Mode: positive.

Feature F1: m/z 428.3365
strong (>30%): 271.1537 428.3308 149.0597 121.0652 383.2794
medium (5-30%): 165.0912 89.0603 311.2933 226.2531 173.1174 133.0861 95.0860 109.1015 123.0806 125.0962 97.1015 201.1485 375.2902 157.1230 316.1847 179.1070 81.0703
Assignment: Losses from the precursor: C2H7N to 383.2794. Small ions: 173.1174 C9H17O3+, 157.1230 C9H17O2+, 133.0861 C6H13O3+, 125.0962 C8H13O+, 123.0806 C8H11O+, 121.0652 C8H9O+, 109.1015 C8H13+, 97.1015 C7H13+, 95.0860 C7H11+, 89.0603 C4H9O2+, 81.0703 C6H9+. Possible markers: 133.0861 (polyethylene glycol unit), 89.0603 (polyethylene glycol unit). No confident formula. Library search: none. Retention 626 s.

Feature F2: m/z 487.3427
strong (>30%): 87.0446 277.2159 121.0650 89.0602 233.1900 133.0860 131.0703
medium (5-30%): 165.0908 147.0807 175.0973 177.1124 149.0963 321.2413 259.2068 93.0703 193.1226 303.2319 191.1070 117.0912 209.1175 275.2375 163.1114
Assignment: Small ions: 149.0963 C10H13O+, 133.0860 C6H13O3+, 131.0703 C6H11O3+, 121.0650 C8H9O+, 117.0912 C6H13O2+, 93.0703 C7H9+, 89.0602 C4H9O2+, 87.0446 C4H7O2+. Possible markers: 133.0860 (polyethylene glycol unit), 89.0602 (polyethylene glycol unit). No confident formula. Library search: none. Retention 629 s.

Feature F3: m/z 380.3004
strong (>30%): 267.1954 [C16H27O3+] 235.1692
medium (5-30%): 175.1482 [C13H19+] 252.1958 217.1588 81.0705 [C6H9+] 284.2216 [C16H30NO3+ (C3H12O3 lost)] 147.0803 [C10H11O+] 245.1651 199.1481 [C15H19+] 207.1742 [C14H23O+] 161.0962 [C11H13O+] 95.0860 [C7H11+] 133.1013 [C10H13+] 93.0704 [C7H9+] 107.0859 [C8H11+]
weak (<5%): 119.0858 [C9H11+] 109.1014 [C8H13+] 147.1165 [C11H15+] 121.1014 [C9H13+] 139.0752 [C8H11O2+] 105.0702
Assignment: Likely formula C19H38O6 ([M+NH4]+, ion C19H42NO6+). Class: Carboxylic acids and derivatives. A better scan would help confirm this. (p = 0.88). Retention 630 s.

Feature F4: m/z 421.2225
strong (>30%): 341.2660 [C18H38NaO4+ (SO3 lost)]
medium (5-30%): 339.1575
weak (<5%): 142.9388 107.0860 109.1017 149.0238 95.0861 81.0705 97.1017 404.3451 125.0968
Assignment: Likely formula C18H38O7S ([M+Na]+, ion C18H38NaO7S+). Class: Organic sulfuric acids and derivatives. (p = 0.71). Retention 633 s.
Structure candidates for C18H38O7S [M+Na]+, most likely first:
  2-[2-(2-dodecoxyethoxy)ethoxy]ethyl hydrogen sulfate, CCCCCCCCCCCCOCCOCCOCCOS(=O)(=O)O 49%
  not listed 51%

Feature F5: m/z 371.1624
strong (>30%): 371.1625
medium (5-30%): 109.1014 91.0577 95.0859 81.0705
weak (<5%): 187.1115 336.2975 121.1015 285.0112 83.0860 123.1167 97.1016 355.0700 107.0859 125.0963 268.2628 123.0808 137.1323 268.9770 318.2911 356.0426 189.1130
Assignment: Small ions: 137.1323 C10H17+, 125.0963 C8H13O+, 123.1167 C9H15+, 123.0808 C8H11O+, 121.1015 C9H13+, 109.1014 C8H13+, 107.0859 C8H11+, 97.1016 C7H13+, 95.0859 C7H11+, 83.0860 C6H11+, 81.0705 C6H9+. No confident formula. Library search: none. Retention 633 s.

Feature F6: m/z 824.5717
strong (>30%): 277.2160 [C18H29O2+] 87.0446 [C4H7O2+] 89.0602 [C4H9O2+] 233.1900 [C16H25O+] 133.0860 [C6H13O3+] 147.0804 [C10H11O+] 131.0703 [C6H11O3+] 121.0650 [C8H9O+]
medium (5-30%): 824.5732 [C42H82NO14+ precursor] 165.0913 [C10H13O2+] 177.1124 [C8H17O4+] 175.0966 [C8H15O4+] 321.2425 [C20H33O3+] 149.0957 [C10H13O+] 259.2047 191.1069 [C12H15O2+] 117.0913 [C6H13O2+] 135.0803 [C9H11O+] 193.1226 [C12H17O2+] 219.1226 [C10H19O5+] 319.2258 211.1333 [C12H19O3+]
Assignment: Likely formula C42H78O14 ([M+NH4]+, ion C42H82NO14+). (p = 0.85). Retention 635 s.

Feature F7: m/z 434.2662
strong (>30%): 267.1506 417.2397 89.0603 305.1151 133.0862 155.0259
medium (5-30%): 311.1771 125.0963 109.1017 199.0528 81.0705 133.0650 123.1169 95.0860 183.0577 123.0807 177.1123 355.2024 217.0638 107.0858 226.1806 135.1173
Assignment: Losses from the precursor: NH3 to 417.2397. Small ions: 135.1173 C10H15+, 133.0862 C6H13O3+, 125.0963 C8H13O+, 123.1169 C9H15+, 123.0807 C8H11O+, 109.1017 C8H13+, 107.0858 C8H11+, 95.0860 C7H11+, 89.0603 C4H9O2+, 81.0705 C6H9+. Possible markers: 133.0862 (polyethylene glycol unit), 89.0603 (polyethylene glycol unit). No confident formula. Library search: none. Retention 635 s.

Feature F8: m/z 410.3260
strong (>30%): 89.0602 149.0234 [C8H5O3+] 133.0860 239.1488
medium (5-30%): 329.2474 [C22H33O2+ (C2H11NO2 lost)] 85.1018 [C6H13+] 393.3232 [C24H43NO3+•] 177.1123 95.0860 [C7H11+] 81.0705 [C6H9+] 121.1013 [C9H13+] 375.3288 135.1170 [C10H15+] 115.0756 [C6H11O2+] 195.1229 109.1016 [C8H13+] 346.2741 [C22H36NO2+ (C2H8O2 lost)] 167.0338 [C8H7O4+] 151.0965 [C6H15O4+] 200.1644 [C11H22NO2+] 107.0858 [C8H11+] 93.0704 [C7H9+]
Assignment: Ion formula probably C24H44NO4+. (p = 0.65). Retention 636 s.

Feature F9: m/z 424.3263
strong (>30%): 89.0602 [C4H9O2+] 133.0860 [C6H13O3+] 239.1487 [C10H23O6+] 103.0394 [C4H7O3+]
medium (5-30%): 85.1017 [C6H13+] 103.0757 [C5H11O2+] 123.0806 [C8H11O+] 407.3395 177.1121 [C8H17O4+] 207.1225 [C9H19O5+] 95.0859 [C7H11+] 97.1017 [C7H13+] 253.1276 87.0446 [C4H7O2+] 191.0826 121.0862 [C5H13O3+] 151.0966 [C6H15O4+] 131.0704 [C6H11O3+] 149.0233 217.1438 [C11H21O4+] 235.1171 205.0991
Assignment: Tentatively CCCCCCCCCCCOCCOCCOCCOCCOCC(=O)O or a related isomer (C21H42O7, [M+NH4]+). (p = 0.50). Retention 637 s.
Structure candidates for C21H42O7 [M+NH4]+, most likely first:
  CCCCCCCCCCCOCCOCCOCCOCCOCC(=O)O 34%
  CCCCCCCCCCCOC(=O)COCCOCCOCCOCCO (in silico) 3%
  not listed 63%

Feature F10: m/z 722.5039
strong (>30%): 89.0603 [C4H9O2+] 133.0860 [C6H13O3+] 291.2317 [C19H31O2+]
medium (5-30%): 247.2053 [C17H27O+] 177.1124 [C8H17O4+] 87.0447 [C4H7O2+] 85.1018 [C6H13+] 121.0651 [C8H9O+] 147.0804 [C10H11O+] 131.0706 [C6H11O3+] 165.0915 [C10H13O2+] 705.4741 163.1123 [C11H15O+] 259.1693 [C17H23O2+] 335.2578 [C21H35O3+] 175.0974 [C8H15O4+] 149.0965 [C10H13O+] 135.0808 [C9H11O+]
weak (<5%): 235.1328 [C14H19O3+] 107.0709 130.0861 221.1384
Assignment: Tentatively CCCCCCCCCc1ccc(OCCOCCOCCOCCOCCOCCOCCOCCOCCOCCOCCO)cc1 or a related isomer (C37H68O12, [M+NH4]+). Class: Phenol ethers. (p = 0.52). Retention 638 s.
Structure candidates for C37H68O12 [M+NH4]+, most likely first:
  CCCCCCCCCc1ccc(OCCOCCOCCOCCOCCOCCOCCOCCOCCOCCOCCO)cc1 37%
  CCCCCCC(C)(C)c1ccc(OCCOCCOCCOCCOCCOCCOCCOCCOCCOCCOCCO)cc1 11%
  CCC(C)CCC(CC)c1ccc(OCCOCCOCCOCCOCCOCCOCCOCCOCCOCCOCCO)cc1 6%
  not listed 46%

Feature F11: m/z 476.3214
strong (>30%): 259.1541 [C13H23O5+] 125.0964 [C8H13O+]
medium (5-30%): 203.1278 [C10H19O4+] 189.1122 [C9H17O4+] 97.1017 [C7H13+] 243.1592 [C13H23O4+] 257.1743 [C14H25O4+] 413.2534 [C22H37O7+ (C2H9NO lost)] 107.0860 [C8H11+] 153.0909 [C9H13O2+] 135.0805 [C9H11O+] 227.1279 [C12H19O4+] 83.0861 [C6H11+] 109.1017 [C8H13+]
weak (<5%): 171.1018 [C9H15O3+] 245.1385 157.1221 93.0703 81.0704 217.1435 111.0807 95.0861
Assignment: Tentatively 9-[2-(9-butoxy-9-oxononanoyl)oxyethoxy]-9-oxononanoic acid, CCCCOC(=O)CCCCCCCC(=O)OCCOC(=O)CCCCCCCC(=O)O or a related isomer (C24H42O8, [M+NH4]+). (p = 0.51). Retention 644 s.

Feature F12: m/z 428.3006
strong (>30%): 277.2163 [C18H29O2+] 165.0911 [C10H13O2+]
medium (5-30%): 233.1900 [C16H25O+] 121.0650 [C8H9O+] 205.1224 [C13H17O2+] 299.1855 [C16H27O5+] 117.0549 [C5H9O3+] 161.0961 [C11H13O+] 411.3106 147.0805 [C10H11O+] 223.1329 [C13H19O3+] 149.0962 [C10H13O+] 119.0494 [C8H7O+] 101.0602 [C5H9O2+] 177.1274 [C12H17O+] 135.0805 [C9H11O+]
weak (<5%): 163.1117 299.1494 281.1744 231.1744 87.0447 93.0704
Assignment: Likely formula C23H38O6 ([M+NH4]+, ion C23H42NO6+). (p = 0.79). Retention 647 s.

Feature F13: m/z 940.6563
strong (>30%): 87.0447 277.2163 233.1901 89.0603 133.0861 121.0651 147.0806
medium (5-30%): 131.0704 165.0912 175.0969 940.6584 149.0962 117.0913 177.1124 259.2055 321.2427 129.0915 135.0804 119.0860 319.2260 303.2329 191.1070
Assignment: Small ions: 149.0962 C10H13O+, 135.0804 C9H11O+, 133.0861 C6H13O3+, 131.0704 C6H11O3+, 129.0915 C7H13O2+, 121.0651 C8H9O+, 119.0860 C9H11+, 117.0913 C6H13O2+, 89.0603 C4H9O2+, 87.0447 C4H7O2+. Possible markers: 133.0861 (polyethylene glycol unit), 89.0603 (polyethylene glycol unit). No confident formula. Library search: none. Retention 648 s.

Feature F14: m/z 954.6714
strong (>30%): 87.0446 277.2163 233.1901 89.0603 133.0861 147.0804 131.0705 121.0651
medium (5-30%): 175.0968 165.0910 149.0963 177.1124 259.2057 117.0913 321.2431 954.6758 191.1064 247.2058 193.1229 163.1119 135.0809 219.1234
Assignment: Small ions: 163.1119 C11H15O+, 149.0963 C10H13O+, 135.0809 C9H11O+, 133.0861 C6H13O3+, 131.0705 C6H11O3+, 121.0651 C8H9O+, 117.0913 C6H13O2+, 89.0603 C4H9O2+, 87.0446 C4H7O2+. Possible markers: 133.0861 (polyethylene glycol unit), 89.0603 (polyethylene glycol unit). No confident formula. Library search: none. Retention 656 s.

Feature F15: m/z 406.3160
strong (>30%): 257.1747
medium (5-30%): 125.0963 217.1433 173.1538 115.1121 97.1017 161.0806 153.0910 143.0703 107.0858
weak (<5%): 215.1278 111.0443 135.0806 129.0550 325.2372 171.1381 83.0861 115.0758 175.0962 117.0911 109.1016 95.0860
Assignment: Ion formula C21H44NO6+; adduct and structure open. A better scan would help confirm this. Much of the strong signal is not assigned to this ion. Retention 656 s.

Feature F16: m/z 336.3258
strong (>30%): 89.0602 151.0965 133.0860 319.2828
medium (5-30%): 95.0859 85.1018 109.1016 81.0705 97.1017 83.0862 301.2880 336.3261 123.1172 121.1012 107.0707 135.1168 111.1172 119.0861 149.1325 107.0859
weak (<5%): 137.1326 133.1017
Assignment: Ion formula C22H42NO+; adduct and structure open. A better scan would help confirm this. Much of the strong signal is not assigned to this ion. Retention 657 s.

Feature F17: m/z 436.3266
strong (>30%): 127.1118 [C8H15O+] 109.1015 [C8H13+] 137.0962 [C9H13O+] 95.0859 [C7H11+] 149.0235 [C8H5O3+] 215.1642 [C12H23O3+] 201.1490 [C11H21O3+] 200.1644 [C11H22NO2+]
medium (5-30%): 101.0602 [C5H9O2+] 129.0909 [C7H13O2+] 159.1017 [C8H15O3+] 83.0862 [C6H11+] 173.1174 [C9H17O3+] 119.0861 [C9H11+] 208.1334 [C12H18NO2+] 153.0916 [C9H13O2+] 125.0964 [C8H13O+] 183.1384 [C11H19O2+] 169.1227 [C10H17O2+] 93.0704 [C7H9+] 141.0909 [C8H13O2+] 157.1224 [C9H17O2+]
Assignment: Ion formula probably C22H46NO7+. (p = 0.60). Retention 661 s.

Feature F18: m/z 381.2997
strong (>30%): 135.0805 [C9H11O+] 247.2056 [C17H27O+]
medium (5-30%): 143.0818 193.1226 [C12H17O2+] 109.1015 [C8H13+] 95.0861 [C7H11+] 126.0551 107.0494 [C7H7O+] 81.0708 [C6H9+] 149.1321 [C11H17+] 121.1013 [C9H13+] 123.1173 [C9H15+] 191.1439 [C13H19O+] 175.1118 [C12H15O+] 250.3131 141.1289 125.0969 [C8H13O+] 89.0601 107.0863 [C8H11+]
weak (<5%): 177.1279 [C12H17O+]
Assignment: Likely formula C23H40O4 ([M+H]+, ion C23H41O4+). (p = 0.86). Retention 662 s.

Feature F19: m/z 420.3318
strong (>30%): 125.0963 [C8H13O+] 171.1380 [C10H19O2+] 173.1173 [C9H17O3+] 97.1016 [C7H13+] 201.1485 [C11H21O3+] 229.1434 [C12H21O4+]
medium (5-30%): 109.1016 [C8H13+] 155.1067 [C9H15O2+] 83.0861 [C6H11+] 137.0961 [C9H13O+] 200.1643 [C11H22NO2+] 139.1116 [C9H15O+] 95.0859 [C7H11+] 107.0858 [C8H11+] 215.1641 [C12H23O3+] 81.0706 [C6H9+] 119.0856 [C9H11+] 143.1066 [C8H15O2+] 259.1532
weak (<5%): 185.1536 [C11H21O2+] 111.0807 [C7H11O+] 93.0704
Assignment: Likely formula C22H42O6 ([M+NH4]+, ion C22H46NO6+). (p = 0.82). Retention 663 s.

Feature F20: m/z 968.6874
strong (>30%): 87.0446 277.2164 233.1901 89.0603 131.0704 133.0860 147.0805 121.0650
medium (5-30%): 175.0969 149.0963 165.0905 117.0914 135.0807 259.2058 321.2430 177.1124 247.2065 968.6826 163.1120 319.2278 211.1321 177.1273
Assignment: Small ions: 163.1120 C11H15O+, 149.0963 C10H13O+, 135.0807 C9H11O+, 133.0860 C6H13O3+, 131.0704 C6H11O3+, 121.0650 C8H9O+, 117.0914 C6H13O2+, 89.0603 C4H9O2+, 87.0446 C4H7O2+. Possible markers: 133.0860 (polyethylene glycol unit), 89.0603 (polyethylene glycol unit). No confident formula. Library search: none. Retention 664 s.

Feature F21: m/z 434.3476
strong (>30%): 243.1591 173.1173 [C9H17O3+] 139.1118 [C9H15O+] 201.1486 [C11H21O3+] 185.1537 [C11H21O2+]
medium (5-30%): 125.0963 [C8H13O+] 109.1016 [C8H13+] 259.1541 97.1017 [C7H13+] 155.1066 [C9H15O2+] 121.1014 [C9H13+] 137.0962 [C9H13O+] 81.0705 [C6H9+] 95.0860 [C7H11+] 215.1284 [C11H19O4+] 217.1438 [C11H21O4+] 111.1172 [C8H15+] 93.0704 [C7H9+] 215.1642 [C12H23O3+] 171.1382 [C10H19O2+] 107.0859 [C8H11+] 83.0861 [C6H11+]
Assignment: Likely formula C23H44O6 ([M+NH4]+, ion C23H48NO6+). (p = 0.71). Retention 670 s.

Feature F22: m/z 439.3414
strong (>30%): 247.2056 [C17H27O+] 149.0237 [C8H5O3+]
medium (5-30%): 109.1017 [C8H13+] 95.0861 [C7H11+] 81.0707 [C6H9+] 302.1442 121.1013 [C9H13+] 125.0973 [C8H13O+] 107.0856 [C8H11+]
Assignment: Ion formula probably C26H47O5+. (p = 0.61). Retention 671 s.

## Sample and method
Acquired on: Q Exactive
Run type: blank
Method: acidic mobile phase
Study: 2D-DOM I
Accession: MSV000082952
